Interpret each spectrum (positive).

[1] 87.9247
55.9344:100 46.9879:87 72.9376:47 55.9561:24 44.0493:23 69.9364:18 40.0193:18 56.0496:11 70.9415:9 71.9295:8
Reads as inorganic or metal-containing ion. (p = 0.80).

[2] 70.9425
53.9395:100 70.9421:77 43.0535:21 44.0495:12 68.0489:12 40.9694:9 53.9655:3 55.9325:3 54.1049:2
Reads as inorganic or metal-containing ion. (p = 0.80).

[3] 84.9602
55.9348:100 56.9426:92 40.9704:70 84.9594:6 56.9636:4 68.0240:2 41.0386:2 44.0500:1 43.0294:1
Reads as inorganic or metal-containing ion. (p = 0.80).

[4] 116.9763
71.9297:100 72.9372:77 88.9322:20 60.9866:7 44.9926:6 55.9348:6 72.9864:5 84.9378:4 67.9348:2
Reads as inorganic or metal-containing ion. (p = 0.80).

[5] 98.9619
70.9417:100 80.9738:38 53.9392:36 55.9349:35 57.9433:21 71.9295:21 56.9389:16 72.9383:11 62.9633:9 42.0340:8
Reads as inorganic or metal-containing ion. (p = 0.80).

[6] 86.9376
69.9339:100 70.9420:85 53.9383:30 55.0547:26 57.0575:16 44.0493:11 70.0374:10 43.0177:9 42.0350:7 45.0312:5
Unknown.

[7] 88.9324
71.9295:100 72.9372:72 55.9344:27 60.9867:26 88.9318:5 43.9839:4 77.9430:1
Reads as inorganic or metal-containing ion. (p = 0.80).

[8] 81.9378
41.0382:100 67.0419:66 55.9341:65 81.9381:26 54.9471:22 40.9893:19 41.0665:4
Reads as inorganic or metal-containing ion. A better scan would help confirm this. (p = 0.78).

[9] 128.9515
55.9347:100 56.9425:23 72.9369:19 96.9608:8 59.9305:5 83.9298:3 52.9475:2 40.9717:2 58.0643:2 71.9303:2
Reads as inorganic or metal-containing ion. (p = 0.80).

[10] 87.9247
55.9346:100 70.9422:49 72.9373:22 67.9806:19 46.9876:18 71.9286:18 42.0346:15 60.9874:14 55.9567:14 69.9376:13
Reads as inorganic or metal-containing ion. (p = 0.80).

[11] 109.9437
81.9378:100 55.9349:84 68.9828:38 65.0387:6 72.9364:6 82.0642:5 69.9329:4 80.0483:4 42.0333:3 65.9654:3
Reads as inorganic or metal-containing ion. (p = 0.80).

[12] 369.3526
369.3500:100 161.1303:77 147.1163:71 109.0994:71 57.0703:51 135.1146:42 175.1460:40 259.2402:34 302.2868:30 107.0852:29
Peaks explained: 147.1163 C11H15+, 107.0852 C8H11+, 57.0703 C4H9+. The ion is C27H45+.

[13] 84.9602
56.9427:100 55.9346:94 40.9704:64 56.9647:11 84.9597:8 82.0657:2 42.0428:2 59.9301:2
Reads as inorganic or metal-containing ion. (p = 0.80).

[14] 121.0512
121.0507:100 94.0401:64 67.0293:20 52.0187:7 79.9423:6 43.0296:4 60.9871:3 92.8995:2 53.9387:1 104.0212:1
Precursor loses HCN to 94.0401. Fragment formulas: 94.0401 C4H4N3+, 67.0293 C3H3N2+, 52.0187 C3H2N+. Likely Purine, c1ncc2nc[nH]c2n1 (C5H4N4, [M+H]+). Likely class: Diazines. (p = 0.80).
Candidates for C5H4N4 [M+H]+, with the chance of each: Purine, c1ncc2nc[nH]c2n1, p=0.80; 4-aminopyrimidine-5-carbonitrile, N#Cc1cncnc1N, p=0.04; 1H-pyrrolo[2,3-d]imidazol-5-imine, N=C1C=c2[nH]cnc2=N1, p=0.03; something else, p=0.13

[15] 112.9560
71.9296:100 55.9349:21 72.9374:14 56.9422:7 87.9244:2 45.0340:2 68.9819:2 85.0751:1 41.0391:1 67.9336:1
Reads as inorganic or metal-containing ion. (p = 0.80).

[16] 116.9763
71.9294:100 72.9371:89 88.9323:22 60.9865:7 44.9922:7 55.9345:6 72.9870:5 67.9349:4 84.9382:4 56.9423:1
Reads as inorganic or metal-containing ion. (p = 0.80).

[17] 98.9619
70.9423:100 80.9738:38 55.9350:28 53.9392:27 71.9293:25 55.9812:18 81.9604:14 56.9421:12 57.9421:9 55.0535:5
Reads as inorganic or metal-containing ion. (p = 0.80).

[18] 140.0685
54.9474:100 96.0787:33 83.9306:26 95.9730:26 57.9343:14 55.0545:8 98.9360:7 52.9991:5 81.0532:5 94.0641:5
Precursor loses CO2 to 96.0787. Tentative composition C5H11NNaO2+. The call may need more than this one scan. Some main peaks are unassigned, so the spectrum may be mixed.

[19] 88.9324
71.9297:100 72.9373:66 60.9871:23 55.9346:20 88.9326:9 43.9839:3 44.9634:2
Reads as inorganic or metal-containing ion. (p = 0.80).

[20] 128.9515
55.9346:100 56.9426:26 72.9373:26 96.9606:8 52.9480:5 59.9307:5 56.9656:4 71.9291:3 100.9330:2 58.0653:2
Reads as inorganic or metal-containing ion. (p = 0.80).

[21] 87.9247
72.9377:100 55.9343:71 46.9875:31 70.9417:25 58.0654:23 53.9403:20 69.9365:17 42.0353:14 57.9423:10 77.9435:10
Reads as inorganic or metal-containing ion. (p = 0.80).

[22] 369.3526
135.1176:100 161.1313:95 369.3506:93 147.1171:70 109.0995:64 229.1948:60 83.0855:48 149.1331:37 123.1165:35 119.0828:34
Fragments with one fitting formula: 147.1171 C11H15+, 123.1165 C9H15+, 83.0855 C6H11+.

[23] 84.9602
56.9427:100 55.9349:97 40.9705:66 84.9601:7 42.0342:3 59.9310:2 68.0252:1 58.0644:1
Reads as inorganic or metal-containing ion. (p = 0.80).

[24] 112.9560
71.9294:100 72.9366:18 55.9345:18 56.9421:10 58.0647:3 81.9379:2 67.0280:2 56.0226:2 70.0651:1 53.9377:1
Reads as inorganic or metal-containing ion. (p = 0.80).

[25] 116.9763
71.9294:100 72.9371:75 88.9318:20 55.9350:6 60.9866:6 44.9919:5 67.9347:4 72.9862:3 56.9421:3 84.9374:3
Reads as inorganic or metal-containing ion. (p = 0.80).

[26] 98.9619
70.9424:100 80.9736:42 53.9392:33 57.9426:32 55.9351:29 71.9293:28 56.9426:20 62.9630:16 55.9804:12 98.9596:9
Reads as inorganic or metal-containing ion. (p = 0.80).

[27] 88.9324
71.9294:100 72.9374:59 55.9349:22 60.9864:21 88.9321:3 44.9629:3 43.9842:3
Reads as inorganic or metal-containing ion. (p = 0.80).

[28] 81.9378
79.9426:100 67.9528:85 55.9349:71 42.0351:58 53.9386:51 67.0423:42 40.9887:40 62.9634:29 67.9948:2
Reads as inorganic or metal-containing ion. (p = 0.80).

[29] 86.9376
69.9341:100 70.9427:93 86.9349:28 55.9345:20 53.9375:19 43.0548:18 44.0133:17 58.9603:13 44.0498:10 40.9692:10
Unknown.

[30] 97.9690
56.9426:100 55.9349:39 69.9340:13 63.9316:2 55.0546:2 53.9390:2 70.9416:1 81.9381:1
Reads as inorganic or metal-containing ion. (p = 0.80).

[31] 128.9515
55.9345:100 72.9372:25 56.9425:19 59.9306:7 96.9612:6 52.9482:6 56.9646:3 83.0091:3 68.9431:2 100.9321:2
Reads as inorganic or metal-containing ion. (p = 0.80).

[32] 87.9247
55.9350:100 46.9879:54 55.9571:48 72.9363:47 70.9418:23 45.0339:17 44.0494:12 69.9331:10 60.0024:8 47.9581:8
Reads as inorganic or metal-containing ion. (p = 0.80).

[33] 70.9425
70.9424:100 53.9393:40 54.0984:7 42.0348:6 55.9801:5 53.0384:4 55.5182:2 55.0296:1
Reads as inorganic or metal-containing ion. (p = 0.65).

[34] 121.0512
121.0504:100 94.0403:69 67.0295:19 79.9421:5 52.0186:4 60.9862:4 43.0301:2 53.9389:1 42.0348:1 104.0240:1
Precursor loses HCN to 94.0403. Peaks explained: 94.0403 C4H4N3+, 67.0295 C3H3N2+. Likely Purine, c1ncc2nc[nH]c2n1 (C5H4N4, [M+H]+). Likely class: Diazines. (p = 0.80).
Candidates for C5H4N4 [M+H]+, with the chance of each: Purine, c1ncc2nc[nH]c2n1, p=0.80; 4-aminopyrimidine-5-carbonitrile, N#Cc1cncnc1N, p=0.04; 1H-pyrrolo[2,3-d]imidazol-5-imine, N=C1C=c2[nH]cnc2=N1, p=0.03; something else, p=0.13

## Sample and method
Species: Homo sapiens
Acquired on: 6545 Q-TOF LC/MS
Sample metadata: dose: 50 uL injection
Dataset: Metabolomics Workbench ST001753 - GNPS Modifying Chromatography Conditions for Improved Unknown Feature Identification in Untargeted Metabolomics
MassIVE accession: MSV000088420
